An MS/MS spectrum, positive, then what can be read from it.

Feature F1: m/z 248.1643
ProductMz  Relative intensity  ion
91.0544  9  C7H7+
105.0337  5  C7H5O+
113.0599  8  C6H9O2+
121.0286  6  C7H5O2+
129.0700  4  C10H9+
131.0858  16  C10H11+
171.1171  33  C13H15+ loss of C2H7NO2
188.1437  45  C13H18N+ loss of C2H4O2
230.1157  5
248.1637  100  precursor
Annotation: C15H22NO2+; most likely C15H21NO2 as [M+H]+. No structure assigned. RT = 901 s

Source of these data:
Instrument: Q Exactive HF
Sample: method: LC-HRMS Q Exactive HF, positive mode; setting: river, Luxembourg monitoring; extract: solid-phase extraction (HLB disk), acetonitrile/water 10:90; material: river surface water
Data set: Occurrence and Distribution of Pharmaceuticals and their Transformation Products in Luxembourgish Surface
